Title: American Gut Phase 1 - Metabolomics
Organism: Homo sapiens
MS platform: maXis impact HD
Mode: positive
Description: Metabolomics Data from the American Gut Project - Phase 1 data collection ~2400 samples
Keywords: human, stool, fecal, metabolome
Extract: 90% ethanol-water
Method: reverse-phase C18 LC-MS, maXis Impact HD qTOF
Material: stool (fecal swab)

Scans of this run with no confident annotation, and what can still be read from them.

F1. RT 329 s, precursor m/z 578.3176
(201.164 : 1000) (C15H21+)
(501.266 : 940) (C25H41O10+ (loss of C2H7NO2))
(261.186 : 678)
(499.287 : 569) (C26H43O9+ (loss of CH5NO3))
(441.244 : 546)
(439.274 : 423)
(381.225 : 349) (C21H33O6+ (loss of C6H15NO6))
(578.319 : 345) (precursor)
(502.272 : 341)
(145.103 : 329)
(521.273 : 329)
(321.205 : 298) (C19H29O4+)
(461.252 : 294) (C26H37O7+ (loss of CH11NO5))
(131.086 : 279) (C10H11+)
(147.116 : 263) (C11H15+)
(259.205 : 263) (C18H27O+)
(241.193 : 250) (C18H25+)
(576.333 : 246)
(117.068 : 234)
(173.134 : 226)
(133.101 : 209)
(157.102 : 207)
(120.088 : 191)
(503.269 : 179)
(500.300 : 177)
(401.235 : 172) (C17H37O10+ (loss of C10H11NO2))
(319.229 : 170)
(159.114 : 160)
(202.169 : 142)
(105.069 : 131) (C8H9+)
(119.085 : 131) (C9H11+)
(109.102 : 123) (C8H13+)
(262.184 : 119)
(129.067 : 117)
(149.134 : 117)
(219.182 : 115)
Annotation: Tentative composition C27H48NO12+. A better scan would help confirm this.

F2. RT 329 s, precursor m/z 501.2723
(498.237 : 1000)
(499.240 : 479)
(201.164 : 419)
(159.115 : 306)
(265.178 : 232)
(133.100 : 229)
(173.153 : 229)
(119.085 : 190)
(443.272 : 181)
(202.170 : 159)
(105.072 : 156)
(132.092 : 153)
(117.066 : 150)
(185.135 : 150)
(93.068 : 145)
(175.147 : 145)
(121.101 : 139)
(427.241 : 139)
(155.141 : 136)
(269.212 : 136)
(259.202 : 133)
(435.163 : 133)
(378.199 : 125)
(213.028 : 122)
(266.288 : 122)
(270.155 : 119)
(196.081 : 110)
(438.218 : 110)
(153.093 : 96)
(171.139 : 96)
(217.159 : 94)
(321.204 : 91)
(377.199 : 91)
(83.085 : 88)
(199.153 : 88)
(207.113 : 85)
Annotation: Tentative composition C25H41O10+. A better scan would help confirm this. Much of the strong signal is not assigned to this ion.

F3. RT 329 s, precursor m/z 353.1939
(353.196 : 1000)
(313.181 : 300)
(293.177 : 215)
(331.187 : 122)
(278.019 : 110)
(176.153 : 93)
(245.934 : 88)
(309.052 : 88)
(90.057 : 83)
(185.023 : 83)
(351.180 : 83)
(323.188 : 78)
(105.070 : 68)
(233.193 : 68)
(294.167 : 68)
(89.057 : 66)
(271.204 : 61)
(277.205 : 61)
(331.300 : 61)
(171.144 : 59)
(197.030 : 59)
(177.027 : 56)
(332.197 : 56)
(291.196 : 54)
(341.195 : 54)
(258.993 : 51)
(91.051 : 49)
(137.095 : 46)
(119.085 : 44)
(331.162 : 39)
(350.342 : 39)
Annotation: Fragments with one fitting formula: 119.085 C9H11+, 105.070 C8H9+.

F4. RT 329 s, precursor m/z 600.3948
(171.138 : 1000) (C10H19O2+)
(600.396 : 799) (precursor)
(87.044 : 523) (C4H7O2+)
(597.299 : 281)
(89.060 : 216) (C4H9O2+)
(217.143 : 188) (C11H21O4+)
(477.265 : 185)
(172.143 : 169)
(199.165 : 169)
(133.086 : 133)
(101.057 : 117)
(275.190 : 109)
(109.104 : 107)
(279.187 : 104)
(421.247 : 104)
(438.841 : 96)
(583.424 : 96)
(598.277 : 96)
(542.258 : 94)
(576.750 : 94)
(329.212 : 91) (C21H29O3+)
(361.257 : 91) (C19H37O6+)
(219.112 : 86)
(225.183 : 86) (C14H25O2+)
(326.034 : 86)
(152.060 : 83)
(303.145 : 83) (C14H23O7+)
(189.091 : 81) (C12H13O2+)
(583.362 : 81)
(590.859 : 81)
(304.183 : 78)
(175.097 : 76) (C8H15O4+)
(189.134 : 76)
(253.195 : 76) (C19H25+)
(261.136 : 76)
(568.350 : 76)
Annotation: Tentative composition C28H58NO12+.
Possible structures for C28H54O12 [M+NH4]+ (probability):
14% CCCCCCCC(=O)OCCOCCOCCOCCOCCOCCOCCOCCOCCOC(C)=O
8% CCCCCCCC(=O)OCCOCCOCCOCCOCCOCCOCCOCCOCCC(=O)OC
5% CCCCC(CC)C(=O)OCCOCCOCCOCCOCCOCCOCCOCCOCCOC(C)=O
4% CCCCC(CC)C(=O)OCCOCCOCCOCCOCCOCCOCCOCCOCCC(=O)OC
69% not listed

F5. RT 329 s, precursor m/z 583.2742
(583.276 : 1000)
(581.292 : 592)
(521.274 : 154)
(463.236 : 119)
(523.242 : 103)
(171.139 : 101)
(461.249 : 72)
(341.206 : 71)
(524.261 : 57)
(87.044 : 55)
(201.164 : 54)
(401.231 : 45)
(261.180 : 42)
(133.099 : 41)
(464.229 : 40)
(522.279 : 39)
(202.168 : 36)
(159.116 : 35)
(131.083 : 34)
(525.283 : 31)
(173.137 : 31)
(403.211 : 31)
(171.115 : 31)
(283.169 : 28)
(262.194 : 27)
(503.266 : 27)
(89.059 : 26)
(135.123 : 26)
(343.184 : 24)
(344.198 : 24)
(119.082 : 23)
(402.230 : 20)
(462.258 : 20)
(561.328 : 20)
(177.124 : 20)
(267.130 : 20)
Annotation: Tentative composition C27H44NaO12+. A better scan would help confirm this.

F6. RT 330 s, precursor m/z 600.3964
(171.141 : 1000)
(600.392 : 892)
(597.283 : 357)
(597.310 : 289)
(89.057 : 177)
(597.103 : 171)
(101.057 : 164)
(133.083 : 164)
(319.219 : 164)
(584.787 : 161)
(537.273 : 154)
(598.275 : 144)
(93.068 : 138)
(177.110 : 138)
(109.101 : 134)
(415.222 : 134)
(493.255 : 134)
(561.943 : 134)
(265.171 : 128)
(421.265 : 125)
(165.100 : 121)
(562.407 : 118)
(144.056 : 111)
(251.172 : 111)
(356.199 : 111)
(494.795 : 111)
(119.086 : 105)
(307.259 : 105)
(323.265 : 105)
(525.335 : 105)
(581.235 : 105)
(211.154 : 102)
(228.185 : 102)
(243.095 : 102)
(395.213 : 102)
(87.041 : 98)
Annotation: Tentative composition C28H58NO12+. A better scan would help confirm this. Much of the strong signal is not assigned to this ion.

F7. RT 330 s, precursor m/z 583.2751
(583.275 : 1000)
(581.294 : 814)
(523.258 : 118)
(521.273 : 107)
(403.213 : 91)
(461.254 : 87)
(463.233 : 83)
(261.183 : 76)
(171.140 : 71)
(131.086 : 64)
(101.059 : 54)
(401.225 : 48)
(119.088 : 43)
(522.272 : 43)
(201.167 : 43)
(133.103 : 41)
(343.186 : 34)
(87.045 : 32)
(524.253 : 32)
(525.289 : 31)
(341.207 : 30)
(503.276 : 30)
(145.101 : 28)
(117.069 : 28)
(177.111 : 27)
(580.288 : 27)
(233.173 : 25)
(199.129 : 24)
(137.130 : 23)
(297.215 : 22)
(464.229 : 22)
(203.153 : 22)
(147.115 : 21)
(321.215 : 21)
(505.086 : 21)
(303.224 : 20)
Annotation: Tentative composition C27H44NaO12+. A better scan would help confirm this.

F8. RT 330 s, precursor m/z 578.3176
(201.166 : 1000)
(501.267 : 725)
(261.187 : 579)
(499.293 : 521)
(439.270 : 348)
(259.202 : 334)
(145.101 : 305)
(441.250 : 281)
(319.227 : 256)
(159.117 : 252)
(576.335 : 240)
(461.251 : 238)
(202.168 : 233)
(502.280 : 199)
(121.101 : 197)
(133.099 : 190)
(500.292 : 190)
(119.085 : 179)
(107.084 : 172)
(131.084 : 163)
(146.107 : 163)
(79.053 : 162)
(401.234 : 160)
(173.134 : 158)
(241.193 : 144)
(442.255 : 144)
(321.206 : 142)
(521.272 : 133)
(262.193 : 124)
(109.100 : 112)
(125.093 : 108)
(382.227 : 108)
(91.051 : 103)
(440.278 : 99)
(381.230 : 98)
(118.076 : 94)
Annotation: Tentative composition C27H48NO12+. A better scan would help confirm this.

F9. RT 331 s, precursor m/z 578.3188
(499.292 : 1000) (C26H43O9+ (loss of CH5NO3))
(501.272 : 961)
(261.186 : 752) (C17H25O2+)
(439.268 : 613) (C24H39O7+ (loss of C3H9NO5))
(201.162 : 574)
(441.244 : 401)
(145.101 : 361) (C11H13+)
(259.206 : 323) (C18H27O+)
(502.270 : 298)
(379.249 : 292) (C22H35O5+ (loss of C5H13NO7))
(500.292 : 283)
(117.070 : 271) (C9H9+)
(173.130 : 251)
(521.275 : 250)
(576.346 : 246)
(442.254 : 241) (C23H38O8+•)
(121.099 : 236)
(381.233 : 229)
(319.226 : 227) (C20H31O3+)
(321.206 : 192) (C19H29O4+)
(461.251 : 185) (C26H37O7+ (loss of CH11NO5))
(159.116 : 182) (C12H15+)
(131.086 : 178) (C10H11+)
(241.195 : 175) (C18H25+)
(202.167 : 171)
(322.207 : 167)
(133.087 : 162)
(185.129 : 161)
(262.186 : 155)
(499.248 : 147)
(93.072 : 134)
(133.100 : 110)
(160.123 : 110)
(578.315 : 108) (precursor)
(277.202 : 106) (C14H29O5+)
(119.085 : 101) (C9H11+)
Annotation: Tentative composition C27H48NO12+. A better scan would help confirm this.

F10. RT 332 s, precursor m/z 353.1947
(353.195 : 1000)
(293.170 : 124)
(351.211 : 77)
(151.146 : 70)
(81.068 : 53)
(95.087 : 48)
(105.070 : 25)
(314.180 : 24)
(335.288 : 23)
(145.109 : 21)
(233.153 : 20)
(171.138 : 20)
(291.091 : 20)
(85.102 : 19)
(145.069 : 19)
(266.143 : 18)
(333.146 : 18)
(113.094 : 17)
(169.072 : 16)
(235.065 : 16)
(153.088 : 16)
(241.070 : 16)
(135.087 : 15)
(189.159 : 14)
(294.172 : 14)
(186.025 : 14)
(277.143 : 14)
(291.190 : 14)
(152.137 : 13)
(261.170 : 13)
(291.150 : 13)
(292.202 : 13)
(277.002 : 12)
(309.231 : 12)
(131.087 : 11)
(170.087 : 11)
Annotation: Composition C17H30NaO6+; not identified further. A better scan would help confirm this.

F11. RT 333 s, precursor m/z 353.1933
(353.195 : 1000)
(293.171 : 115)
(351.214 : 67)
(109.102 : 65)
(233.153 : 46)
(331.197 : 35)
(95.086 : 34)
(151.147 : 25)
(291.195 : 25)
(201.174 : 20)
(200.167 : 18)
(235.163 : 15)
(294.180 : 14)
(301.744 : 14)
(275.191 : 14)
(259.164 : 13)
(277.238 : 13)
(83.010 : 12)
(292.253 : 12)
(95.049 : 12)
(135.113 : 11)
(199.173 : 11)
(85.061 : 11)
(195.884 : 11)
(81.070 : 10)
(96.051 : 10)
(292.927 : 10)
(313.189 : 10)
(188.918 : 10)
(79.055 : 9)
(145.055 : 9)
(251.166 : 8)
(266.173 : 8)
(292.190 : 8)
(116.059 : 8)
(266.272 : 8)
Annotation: Tentative composition C17H30NaO6+.

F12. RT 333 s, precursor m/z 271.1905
(151.148 : 1000) (C11H19+ (loss of C4H8O4))
(95.086 : 785) (C7H11+ (loss of C8H16O4))
(81.070 : 468) (C6H9+ (loss of C9H18O4))
(96.089 : 334)
(152.149 : 163)
(271.193 : 126) (precursor)
(148.909 : 97)
(220.103 : 77)
(153.155 : 69)
(230.213 : 67)
(211.174 : 62)
(265.134 : 59)
(109.089 : 52)
(110.100 : 52)
(123.118 : 49)
(246.098 : 40)
Annotation: Ion C15H27O4+, likely [M+H]+ of C15H26O4; structure open. A better scan would help confirm this.

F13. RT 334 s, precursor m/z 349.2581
(199.169 : 1000) (C12H23O2+ (loss of C6H14O4))
(151.149 : 153) (C11H19+ (loss of C7H18O6))
(271.190 : 151) (C15H27O4+ (loss of C3H10O2))
(211.170 : 123)
(95.086 : 86) (C7H11+)
(200.173 : 77)
(109.100 : 56) (C8H13+)
(81.069 : 42) (C6H9+)
(96.088 : 29)
(152.154 : 22)
Annotation: [M+H]+ of C18H36O6, probably 2-[2-[2-(2-hydroxyethoxy)ethoxy]ethoxy]ethyl decanoate, CCCCCCCCCC(=O)OCCOCCOCCOCCO. Likely class: Fatty Acyls.
Possible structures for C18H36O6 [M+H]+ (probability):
71% 2-[2-[2-(2-hydroxyethoxy)ethoxy]ethoxy]ethyl decanoate, CCCCCCCCCC(=O)OCCOCCOCCOCCO
29% not listed

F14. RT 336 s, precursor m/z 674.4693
(674.469 : 1000) (precursor)
(199.170 : 944) (C12H23O2+)
(657.442 : 157) (C32H65O13+ (loss of NH3))
(200.173 : 128)
(89.060 : 66) (C4H9O2+)
(658.445 : 65)
(133.086 : 64)
(177.113 : 22)
Annotation: [M+NH4]+ of C32H64O13, probably CCCCCCCCCC(=O)OCCOCCOCCOCCOCCOCCOCCOCCOCCOCCOCCO. Likely class: Fatty Acyls.
Possible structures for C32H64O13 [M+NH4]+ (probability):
76% CCCCCCCCCC(=O)OCCOCCOCCOCCOCCOCCOCCOCCOCCOCCOCCO
24% not listed

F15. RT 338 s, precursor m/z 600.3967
(199.169 : 1000) (C12H23O2+)
(600.395 : 571) (precursor)
(200.174 : 103)
(103.038 : 56) (C4H7O3+)
(583.373 : 54)
(584.372 : 40)
(133.086 : 32)
(517.376 : 24)
(597.279 : 24)
(227.203 : 23)
(301.212 : 21)
(565.363 : 21)
Annotation: Tentative composition C28H58NO12+. A better scan would help confirm this.

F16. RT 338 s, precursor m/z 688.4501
(199.170 : 1000) (C12H23O2+)
(688.449 : 663) (precursor)
(200.175 : 197)
(133.086 : 125)
(349.180 : 90) (C23H25O3+)
(671.426 : 88)
(103.039 : 50) (C4H7O3+)
(591.370 : 35)
(685.391 : 35)
(605.428 : 32)
(89.059 : 31)
(143.085 : 30)
(199.124 : 30)
(344.231 : 29)
(672.406 : 27)
(201.174 : 26)
(685.494 : 25)
(207.130 : 24)
(239.146 : 24)
(671.379 : 24)
(611.320 : 21)
Annotation: Tentative composition C32H66NO14+. A better scan would help confirm this.
